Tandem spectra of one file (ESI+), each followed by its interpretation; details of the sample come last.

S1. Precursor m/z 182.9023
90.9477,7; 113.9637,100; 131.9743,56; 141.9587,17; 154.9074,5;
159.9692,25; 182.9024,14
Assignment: Likely inorganic or metal-containing ion. Retention time: 0.6 min.

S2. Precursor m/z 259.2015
84.0808,14 "C5H10N+"; 100.0756,4 "C5H10NO+"; 112.0757,5 "C6H10NO+"; 114.0913,33 "C6H12NO+"; 132.1018,5 "C6H14NO2+";
191.1390,100 "C8H19N2O3+ (C5H8 lost)"; 259.2009,14 "C13H27N2O3+ precursor"
Assignment: Ion formula probably C13H27N2O3+. Retention time: 2.7 min.

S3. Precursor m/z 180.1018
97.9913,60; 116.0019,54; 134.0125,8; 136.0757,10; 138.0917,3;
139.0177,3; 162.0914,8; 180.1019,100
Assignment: Ion formula probably C10H14NO2+. Much of the strong signal is not assigned to this ion. Retention time: 2.9 min.

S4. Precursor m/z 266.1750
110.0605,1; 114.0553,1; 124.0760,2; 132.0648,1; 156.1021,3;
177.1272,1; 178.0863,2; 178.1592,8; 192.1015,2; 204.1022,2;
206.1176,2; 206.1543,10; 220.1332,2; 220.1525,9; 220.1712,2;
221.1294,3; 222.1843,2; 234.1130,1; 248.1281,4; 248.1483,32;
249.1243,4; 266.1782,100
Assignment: Neutral losses: C2H4O2 to 206.1543. Small ions: 156.1021 C8H14NO2+, 124.0760 C7H10NO+. Retention time: 3.1 min.

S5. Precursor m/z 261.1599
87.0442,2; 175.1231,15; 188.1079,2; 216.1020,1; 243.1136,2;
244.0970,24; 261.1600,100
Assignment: C15H21N2O2+; most likely C15H20N2O2 as [M+H]+. No structure assigned. Retention time: 3.6 min.

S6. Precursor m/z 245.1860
86.0965,100 "C5H12N+"; 227.1181,29; 245.1863,6 "C12H25N2O3+ precursor"
Assignment: [M+H]+ of C12H24N2O3; a weak lead is Leucylleucine, CC(C)CC(N)C(=O)NC(CC(C)C)C(=O)O or something close to it. Class: Carboxylic acids and derivatives. Retention time: 3.7 min.
Ranked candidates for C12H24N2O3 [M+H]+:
  Leucylleucine, CC(C)CC(N)C(=O)NC(CC(C)C)C(=O)O (52%)
  H-Leu-Ile-OH, CCC(C)C(NC(=O)C(N)CC(C)C)C(=O)O (7%)
  H-Ile-Leu-OH, CCC(C)C(N)C(=O)NC(CC(C)C)C(=O)O (4%)
  none of these (37%)

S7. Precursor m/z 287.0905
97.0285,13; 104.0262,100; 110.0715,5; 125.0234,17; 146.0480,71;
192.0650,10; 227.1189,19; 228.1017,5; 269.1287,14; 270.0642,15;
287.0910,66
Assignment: Neutral losses: NH3 to 270.0642. Small ions: 125.0234 C6H5O3+, 97.0285 C5H5O2+. Formula candidates: C11H16ClN4O3+, score 0.23. Retention time: 3.8 min.

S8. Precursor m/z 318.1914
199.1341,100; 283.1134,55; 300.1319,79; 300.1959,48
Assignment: Ion formula C15H28NO6+; adduct and structure open. A better scan would help confirm this. Retention time: 4.3 min.

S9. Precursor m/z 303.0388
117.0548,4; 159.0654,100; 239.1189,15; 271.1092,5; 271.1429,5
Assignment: Small ions: 159.0654 C7H11O4+. Formula candidates: C10H12N2O7P+, score 0.11. Retention time: 5.0 min.

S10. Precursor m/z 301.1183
143.0854,5 "C11H11+"; 157.1024,4; 213.1036,6; 227.1197,16; 227.1414,5;
240.0890,10 "C14H12N2O2+•"; 241.0975,49 "C14H13N2O2+ (C2H4O2 lost)"; 241.1214,6; 255.1131,100 "C15H15N2O2+ (CH2O2 lost)"; 255.1370,7;
283.1077,57 "C16H15N2O3+ (H2O lost)"; 301.1154,16 "C16H17N2O4+ precursor"
Assignment: C16H17N2O4+; most likely C16H16N2O4 as [M+H]+. No structure assigned. Retention time: 6.0 min.
Ranked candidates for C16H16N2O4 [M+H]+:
  C=CC1=C(C)C(=CC2=C(C)C(=CCC(=O)O)C(=O)N2)NC1=O (in silico) (5%)
  C=CC1=C(C)C(=O)NC1=CC1=C(C)C(=CCC(=O)O)C(=O)N1 (in silico) (5%)
  none of these (90%)

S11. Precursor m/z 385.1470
127.0365,2 "C4H8NaO3+"; 131.9616,2; 135.0643,2 "C5H11O4+"; 137.0953,2 "C9H13O+"; 155.0971,2;
195.0628,22 "C8H12NaO4+"; 213.0734,34 "C8H14NaO5+"; 217.1224,2 "C14H17O2+"; 240.1115,2; 281.1000,27 "C12H18NaO6+";
299.1103,28 "C12H20NaO7+ (C4H6O2 lost)"; 332.1584,3; 344.1528,3; 350.1668,7; 368.1792,3;
385.1495,100 "C16H26NaO9+ precursor"
Assignment: Tentatively CC(O)CC(=O)OC(C)CC(=O)OC(C)CC(=O)OC(C)CC(=O)O (C16H26O9, [M+Na]+). Retention time: 6.2 min.
Ranked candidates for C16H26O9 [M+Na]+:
  CC(O)CC(=O)OC(C)CC(=O)OC(C)CC(=O)OC(C)CC(=O)O (61%)
  none of these (39%)

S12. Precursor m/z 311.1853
95.0854,10 "C7H11+"; 105.0702,9 "C8H9+"; 107.0856,13 "C8H11+"; 109.0647,9 "C7H9O+"; 109.1012,13 "C8H13+";
119.0855,12 "C9H11+"; 121.1013,19 "C9H13+"; 123.0805,9 "C8H11O+"; 133.1015,16 "C10H13+"; 135.1169,44 "C10H15+";
137.0595,10 "C8H9O2+"; 145.1015,15 "C11H13+"; 147.1170,20 "C11H15+"; 149.0963,8 "C10H13O+"; 149.1327,12 "C11H17+";
159.1168,12 "C12H15+"; 161.0964,9 "C11H13O+"; 171.1169,19 "C13H15+"; 173.1329,19 "C13H17+"; 177.1272,60 "C12H17O+";
187.1121,11; 189.1276,20 "C13H17O+"; 191.1430,58 "C13H19O+"; 205.1227,29 "C13H17O2+"; 207.1017,14 "C12H15O3+";
215.1074,12 "C14H15O2+ (C3H12O3 lost)"; 217.1224,20 "C14H17O2+ (C3H10O3 lost)"; 219.1018,9; 223.1328,100 "C13H19O3+ (C4H8O2 lost)"; 229.1588,9 "C16H21O+ (CH6O4 lost)";
233.1171,20 "C14H17O3+ (C3H10O2 lost)"; 235.1342,23; 253.1443,13 "C14H21O4+ (C3H6O lost)"; 263.1648,19 "C16H23O3+ (CH4O2 lost)"; 265.1438,14 "C15H21O4+ (C2H6O lost)";
293.1392,13
Assignment: C17H27O5+; most likely C17H26O5 as [M+H]+. No structure assigned. Retention time: 6.4 min.

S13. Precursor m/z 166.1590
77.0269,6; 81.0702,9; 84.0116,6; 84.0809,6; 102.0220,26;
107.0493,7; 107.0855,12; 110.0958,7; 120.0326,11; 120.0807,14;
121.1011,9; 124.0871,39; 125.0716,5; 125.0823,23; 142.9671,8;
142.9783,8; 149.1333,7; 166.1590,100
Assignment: Ion formula probably C11H20N+. May be an in-source fragment. Retention time: 6.7 min.

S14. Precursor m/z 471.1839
121.0549,4; 141.0652,4; 169.1694,4; 195.0629,27 "C8H12NaO4+"; 213.0735,13 "C8H14NaO5+";
281.0996,46 "C12H18NaO6+"; 299.1101,24 "C12H20NaO7+"; 356.8434,4; 367.1355,22 "C16H24NaO8+"; 385.1473,13 "C16H26NaO9+ (C4H6O2 lost)";
471.1834,100 "C20H32NaO11+ precursor"
Assignment: Tentatively CC(O)CC(=O)OC(C)CC(=O)OC(C)CC(=O)OC(C)CC(=O)OC(C)CC(=O)O (C20H32O11, [M+Na]+). Class: Carboxylic acids and derivatives. Retention time: 7.3 min.
Ranked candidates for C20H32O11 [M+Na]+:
  CC(O)CC(=O)OC(C)CC(=O)OC(C)CC(=O)OC(C)CC(=O)OC(C)CC(=O)O (66%)
  none of these (34%)

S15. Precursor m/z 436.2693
131.0855,14 "C10H11+"; 149.0233,7 "C8H5O3+"; 159.1173,5 "C12H15+"; 183.1169,4 "C14H15+"; 211.1482,32 "C16H19+";
213.1636,10 "C16H21+"; 237.1647,5 "C18H21+"; 255.1740,21 "C18H23O+"; 269.1900,5 "C19H25O+"; 271.1705,5 "C18H23O2+";
273.1848,54 "C18H25O2+"; 274.1932,7; 283.2062,7 "C20H27O+"; 285.1835,4; 287.2002,13 "C19H27O2+";
301.2173,5 "C20H29O2+"; 311.2013,7 "C21H27O2+"; 329.2114,4 "C21H29O3+"; 345.2065,11 "C21H29O4+ (C3H9NO2 lost)"; 347.2218,100 "C21H31O4+ (C3H7NO2 lost)";
363.2169,4 "C21H31O5+ (C3H7NO lost)"; 391.2115,4 "C22H31O6+ (C2H7N lost)"; 436.2711,29 "C24H38NO6+ precursor"
Assignment: Ion formula probably C24H38NO6+. Retention time: 7.4 min.

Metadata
Source given for the study: environmental samples
Instrument: Q Exactive
Sample: setting: oxycline; method: C18 reverse phase, Q Exactive, positive ESI; material: dissolved organic matter from seawater (PPL extract); extract: solid phase extraction (PPL), methanol
Study: Lab ETNP 2017 and 2018
Accession: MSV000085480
